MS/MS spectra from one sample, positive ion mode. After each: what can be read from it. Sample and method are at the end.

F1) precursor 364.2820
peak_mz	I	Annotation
55.055	0.027	C4H7+
57.070	0.157	C4H9+
69.070	0.022	C5H9+
71.086	0.085	C5H11+
85.101	0.078	C6H13+
89.060	0.238
90.063	0.014
90.977	0.033
91.887	0.031
105.070	0.013	C8H9+
107.070	0.014	C4H11O3+
107.086	0.014	C8H11+
123.081	0.015	C8H11O+
133.086	0.090
151.097	0.039
195.123	0.059
196.127	0.012
241.216	0.056	C15H29O2+ (loss of C5H10NNaO)
320.288	0.017
349.295	0.019
364.282	1.000	C20H39NNaO3+ (precursor)
Result: Likely the lipid Cer 20:1;O2 (C20H39NO3, [M+Na]+). Another ion of the same compound would help confirm this. Observed at 5.8 min.

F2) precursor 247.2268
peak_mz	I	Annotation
57.070	0.206	C4H9+ (loss of C10H22O3)
71.086	0.207	C5H11+ (loss of C9H20O3)
85.101	0.167	C6H13+ (loss of C8H18O3)
89.060	0.358
107.070	0.218	C4H11O3+ (loss of C10H20)
124.087	1.000
125.090	0.063
193.123	0.089
Result: The ion is C14H31O3+. Class: Organooxygen compounds. Observed at 5.4 min.

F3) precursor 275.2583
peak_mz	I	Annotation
57.070	1.000	C4H9+
71.086	0.952	C5H11+
72.089	0.048
81.070	0.056	C6H9+ (loss of C10H26O3)
85.101	0.667	C6H13+ (loss of C10H22O3)
89.060	0.274
93.070	0.057	C7H9+ (loss of C9H26O3)
95.086	0.053	C7H11+ (loss of C9H24O3)
97.065	0.044	C6H9O+ (loss of C10H26O2)
107.070	0.254	C4H11O3+ (loss of C12H24)
107.085	0.041	C8H11+ (loss of C8H24O3)
157.050	0.101
160.973	0.042
183.102	0.045
Result: [M+H]+ of C16H34O3; probably 2-(2-dodecoxyethoxy)ethanol, CCCCCCCCCCCCOCCOCCO or a near isomer. Class: Organooxygen compounds. Observed at 5.8 min.
Chance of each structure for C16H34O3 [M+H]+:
  2-(2-dodecoxyethoxy)ethanol, CCCCCCCCCCCCOCCOCCO: 0.75
  none of these: 0.25

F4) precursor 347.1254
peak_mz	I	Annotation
64.023	0.059
64.978	0.191
67.055	0.104	C5H7+
69.070	0.090	C5H9+
80.948	0.124
81.070	0.266	C6H9+
81.877	0.065
90.977	0.155
91.889	0.068
95.086	0.543	C7H11+
97.065	0.153	C6H9O+
105.033	0.081	C7H5O+
107.086	0.103	C8H11+
109.101	0.104	C8H13+
111.081	0.083	C7H11O+
112.154	0.070
113.060	0.626	C6H9O2+
121.101	0.064	C9H13+
123.081	0.075	C8H11O+
135.081	0.065	C9H11O+
139.935	0.068
151.148	0.353
158.017	0.063
169.086	0.112	C9H13O3+ (loss of C11H7NaO)
271.190	0.079
281.690	0.069
308.001	0.066
347.125	1.000	C20H20NaO4+ (precursor)
Result: C20H20NaO4+; most likely C20H20O4 as [M+Na]+. No structure assigned. Another ion of the same compound would help confirm this. Observed at 5.4 min.

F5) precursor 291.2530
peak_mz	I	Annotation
57.070	0.270	C4H9+
71.086	0.302	C5H11+
85.101	0.219	C6H13+
89.060	1.000
107.070	0.068	C4H11O3+ (loss of C12H24O)
133.086	0.212
151.097	0.388	C6H15O4+ (loss of C10H20)
167.086	0.066
223.076	0.143
251.071	0.126
275.201	0.082
Result: Tentatively 2-[2-(2-decoxyethoxy)ethoxy]ethanol, CCCCCCCCCCOCCOCCOCCO or a related isomer (C16H34O4, [M+H]+). Class: Organooxygen compounds. Observed at 5.4 min.
Chance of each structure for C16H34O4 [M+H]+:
  2-[2-(2-decoxyethoxy)ethoxy]ethanol, CCCCCCCCCCOCCOCCOCCO: 0.52
  2-[2-(2-decan-2-yloxyethoxy)ethoxy]ethanol, CCCCCCCCC(C)OCCOCCOCCO: 0.04
  none of these: 0.44

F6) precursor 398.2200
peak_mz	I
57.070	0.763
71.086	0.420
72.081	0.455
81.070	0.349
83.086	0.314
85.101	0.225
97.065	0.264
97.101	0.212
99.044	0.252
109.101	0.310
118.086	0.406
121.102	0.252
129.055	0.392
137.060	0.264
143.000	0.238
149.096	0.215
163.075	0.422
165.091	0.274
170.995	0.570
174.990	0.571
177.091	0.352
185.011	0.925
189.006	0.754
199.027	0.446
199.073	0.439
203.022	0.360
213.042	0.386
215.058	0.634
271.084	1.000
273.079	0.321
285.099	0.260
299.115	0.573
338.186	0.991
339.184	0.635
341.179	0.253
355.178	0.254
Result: Small ions: 165.091 C10H13O2+, 149.096 C10H13O+, 137.060 C8H9O2+, 129.055 C6H9O3+, 121.102 C9H13+, 118.086 C5H12NO2+, 109.101 C8H13+, 99.044 C5H7O2+, 97.101 C7H13+, 97.065 C6H9O+, 85.101 C6H13+, 83.086 C6H11+, 81.070 C6H9+, 72.081 C4H10N+, 71.086 C5H11+, 57.070 C4H9+. Observed at 6.0 min.

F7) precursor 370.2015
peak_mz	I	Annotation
81.070	0.117	C6H9+
81.936	0.053
90.977	0.134
91.888	0.061
92.924	0.054
93.070	0.064	C7H9+
109.102	0.111	C8H13+
113.943	0.064
119.086	0.064	C9H11+
121.102	0.145	C9H13+
123.081	0.081	C8H11O+
123.117	0.093	C9H15+
131.086	0.067	C10H11+
145.103	0.056
149.010	0.061
149.096	1.000	C10H13O+
156.990	0.197
177.127	0.067	C12H17O+ (loss of C10H11NO3)
193.874	0.067
213.053	0.093
237.857	0.068
251.071	0.230
264.938	0.064
270.907	0.071
279.102	0.162
291.196	0.062
Result: Tentative composition C22H28NO4+. Observed at 5.4 min.

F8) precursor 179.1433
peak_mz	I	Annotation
55.055	0.065	C4H7+ (loss of C8H12O)
67.055	0.254	C5H7+ (loss of C7H12O)
70.942	0.087
79.055	0.130	C6H7+ (loss of C6H12O)
81.070	0.336	C6H9+ (loss of C6H10O)
83.049	0.135	C5H7O+ (loss of C7H12)
83.086	0.090	C6H11+ (loss of C6H8O)
85.029	0.117
91.054	0.142	C7H7+ (loss of C5H12O)
91.888	0.138
93.070	0.192	C7H9+ (loss of C5H10O)
95.086	0.384	C7H11+ (loss of C5H8O)
97.065	0.195	C6H9O+ (loss of C6H10)
97.101	0.078	C7H13+ (loss of C5H6O)
105.034	0.270
105.070	0.130	C8H9+ (loss of C4H10O)
109.102	0.116	C8H13+ (loss of C4H6O)
111.969	1.000
113.964	0.144
116.972	0.275
119.086	0.215	C9H11+ (loss of C3H8O)
121.065	0.066	C8H9O+ (loss of C4H10)
121.102	0.178	C9H13+ (loss of C3H6O)
123.081	0.320	C8H11O+ (loss of C4H8)
128.951	0.078
129.979	0.121
133.102	0.165	C10H13+ (loss of C2H6O)
137.097	0.106	C9H13O+ (loss of C3H6)
139.964	0.258
139.989	0.182
144.066	0.073
145.050	0.095
157.974	0.181
161.133	0.161	C12H17+ (loss of H2O)
162.077	0.098
179.143	0.412	C12H19O+ (precursor)
Result: The ion is C12H19O+. Observed at 5.6 min.

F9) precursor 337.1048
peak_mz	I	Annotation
55.055	0.025	C4H7+
56.075	0.017
57.070	0.024	C4H9+
69.070	0.020	C5H9+
80.948	0.052
81.070	0.046	C6H9+
86.077	0.021
91.054	0.035	C7H7+
93.070	0.060	C7H9+
95.086	0.046	C7H11+
97.101	0.022	C7H13+
105.070	0.018	C8H9+
107.086	0.036	C8H11+
109.101	0.022	C8H13+
121.101	0.049	C9H13+
123.081	0.048	C8H11O+
123.117	0.026
133.102	0.026	C10H13+
133.894	0.022
135.117	0.031	C10H15+
147.044	0.020	C9H7O2+ (loss of C9H11NaO3)
149.133	0.047
165.091	0.047	C10H13O2+ (loss of C8H5NaO3)
175.147	0.025
193.870	0.019
209.078	0.025
277.820	0.021
285.222	0.032
303.232	0.062
304.941	0.022
337.105	1.000	C18H18NaO5+ (precursor)
Result: Tentative composition C18H18NaO5+. Observed at 5.4 min.

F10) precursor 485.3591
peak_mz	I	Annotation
57.070	0.350	C4H9+
58.074	0.065
69.070	0.059	C5H9+
69.947	0.037
71.086	0.267	C5H11+
72.089	0.086
81.070	0.044	C6H9+
83.085	0.053	C6H11+
85.101	0.253	C6H13+
86.105	0.058
89.060	0.708
90.063	0.237
91.064	0.074
91.887	0.072
91.890	0.090
99.117	0.056	C7H15+
116.158	0.043
116.927	0.040
123.042	0.049	C5H8NaO2+
133.086	0.316
134.090	0.118
135.090	0.050
164.921	0.062
177.113	0.085
179.117	0.044
188.071	0.063
285.181	0.090
319.151	0.045
326.657	0.049
345.238	0.164
415.404	0.040
467.385	0.092
485.360	1.000	C29H50NaO4+ (precursor)
Result: C29H50NaO4+; most likely C29H50O4 as [M+Na]+. No structure assigned. Another ion of the same compound would help confirm this. Observed at 6.0 min.

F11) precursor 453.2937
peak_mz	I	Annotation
53.955	0.043
55.055	0.048	C4H7+
57.070	0.114	C4H9+
60.019	0.050
67.988	0.048
69.070	0.083	C5H9+
71.086	0.086	C5H11+
81.070	0.064	C6H9+
83.086	0.091	C6H11+
85.101	0.071	C6H13+
89.060	0.206
90.977	0.115
91.889	0.092
93.070	0.064	C7H9+
97.065	0.069	C6H9O+
98.984	0.163
105.070	0.059	C8H9+
107.086	0.088	C8H11+
109.102	0.064	C8H13+
110.022	0.055	C3H5NNaO2+
119.086	0.062	C9H11+
121.102	0.082	C9H13+
128.032	0.394	C3H7NNaO3+
133.086	0.075
135.117	0.100	C10H15+
155.011	0.205
165.091	0.092	C10H13O2+
252.988	0.050
299.289	0.059
366.262	0.289	C19H37NNaO4+ (loss of C3H5NO2)
367.265	0.121
435.283	0.091	C22H40N2NaO5+ (loss of H2O)
453.294	1.000	C22H42N2NaO6+ (precursor)
Result: C22H42N2NaO6+; most likely C22H42N2O6 as [M+Na]+. No structure assigned. Class: Carboxylic acids and derivatives. Another ion of the same compound would help confirm this. Observed at 5.4 min.

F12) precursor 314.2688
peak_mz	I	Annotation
55.055	0.053	C4H7+
57.070	0.053	C4H9+
67.055	0.208	C5H7+
69.070	0.127	C5H9+
71.086	0.063	C5H11+
79.054	0.060	C6H7+
81.070	0.275	C6H9+
83.086	0.084	C6H11+
91.054	0.041	C7H7+
91.889	0.042
93.070	0.067	C7H9+
95.086	0.252	C7H11+
97.101	0.141	C7H13+
99.081	0.051	C6H11O+
105.034	0.162	C7H5O+
107.085	0.087	C8H11+
109.101	0.213	C8H13+
119.086	0.051	C9H11+ (loss of C9H25NO3)
121.101	0.111	C9H13+ (loss of C9H23NO3)
123.117	0.077	C9H15+ (loss of C9H21NO3)
125.096	0.105	C8H13O+ (loss of C10H23NO2)
135.117	0.141	C10H15+ (loss of C8H21NO3)
137.133	0.073	C10H17+ (loss of C8H19NO3)
147.117	0.043	C11H15+ (loss of C7H21NO3)
149.060	1.000
149.133	0.057	C11H17+ (loss of C7H19NO3)
150.063	0.088
153.128	0.065	C10H17O+ (loss of C8H19NO2)
183.139	0.076	C11H19O2+ (loss of C7H17NO)
243.211	0.075	C18H27+ (loss of H9NO3)
261.221	0.126	C18H29O+ (loss of 2 H2O + NH3)
279.232	0.349	C18H31O2+ (loss of H2O + NH3)
280.235	0.083
297.243	0.077	C18H33O3+ (loss of NH3)
Result: The ion is C18H36NO3+. Observed at 5.9 min.

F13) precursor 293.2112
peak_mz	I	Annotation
67.055	0.109	C5H7+
69.070	0.091	C5H9+
71.086	0.101	C5H11+
79.054	0.082	C6H7+
80.948	0.094
81.070	0.238	C6H9+
83.086	0.069	C6H11+
90.977	1.000
91.054	0.070	C7H7+
93.070	0.152	C7H9+
95.049	0.082	C6H7O+ (loss of C12H22O2)
95.086	0.192	C7H11+ (loss of C11H18O3)
105.070	0.155	C8H9+ (loss of C10H20O3)
107.086	0.125	C8H11+ (loss of C10H18O3)
109.065	0.081	C7H9O+ (loss of C11H20O2)
109.101	0.167	C8H13+ (loss of C10H16O3)
117.070	0.071	C9H9+ (loss of C9H20O3)
119.086	0.158	C9H11+ (loss of C9H18O3)
121.101	0.146	C9H13+ (loss of C9H16O3)
123.081	0.137	C8H11O+ (loss of C10H18O2)
123.117	0.077	C9H15+ (loss of C9H14O3)
131.086	0.075	C10H11+ (loss of C8H18O3)
133.101	0.186	C10H13+ (loss of C8H16O3)
135.117	0.073	C10H15+ (loss of C8H14O3)
137.096	0.104	C9H13O+ (loss of C9H16O2)
145.102	0.086	C11H13+ (loss of C7H16O3)
147.117	0.077	C11H15+ (loss of C7H14O3)
149.133	0.071	C11H17+ (loss of C7H12O3)
151.112	0.121	C10H15O+ (loss of C8H14O2)
158.964	0.393
160.973	0.085
219.174	0.269	C15H23O+ (loss of C3H6O2)
226.952	0.085
275.201	0.264	C18H27O2+ (loss of H2O)
277.216	0.146
293.211	0.430	C18H29O3+ (precursor)
Result: The ion is C18H29O3+. Observed at 5.3 min.

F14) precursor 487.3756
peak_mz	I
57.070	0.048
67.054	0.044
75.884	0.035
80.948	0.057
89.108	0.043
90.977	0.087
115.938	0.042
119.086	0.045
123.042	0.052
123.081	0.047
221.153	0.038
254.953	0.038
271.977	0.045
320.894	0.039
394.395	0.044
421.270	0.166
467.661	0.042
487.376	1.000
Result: Small ions: 123.081 C8H11O+, 119.086 C9H11+, 89.108 C4H13N2+, 67.054 C5H7+, 57.070 C4H9+. Observed at 5.8 min.

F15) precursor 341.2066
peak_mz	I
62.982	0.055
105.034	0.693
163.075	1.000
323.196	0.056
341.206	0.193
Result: Tentative formulas, best first: C17H29N2O5+ (score 0.87, explains 69%). Top candidate: [M+H]+ of C17H28N2O5. Under C17H29N2O5+: assigned ions: 323.196 C17H27N2O4+, 163.075 C10H11O2+, 105.034 C7H5O+. Observed at 5.5 min.

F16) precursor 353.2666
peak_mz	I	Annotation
57.070	0.110	C4H9+
62.050	0.049
67.055	0.069	C5H7+
69.070	0.101	C5H9+
71.086	0.075	C5H11+
95.086	0.101	C7H11+
97.065	0.060	C6H9O+
102.870	0.053
103.075	0.057	C5H11O2+
105.956	0.053
109.065	0.068	C7H9O+
109.101	0.074	C8H13+
118.024	0.052
121.101	0.075	C9H13+
149.060	0.068
280.093	0.060
308.900	0.119
353.266	1.000	C19H38NaO4+ (precursor)
Result: C19H38NaO4+; most likely C19H38O4 as [M+Na]+. No structure assigned. Class: Fatty Acyls. Another ion of the same compound would help confirm this. Observed at 5.9 min.

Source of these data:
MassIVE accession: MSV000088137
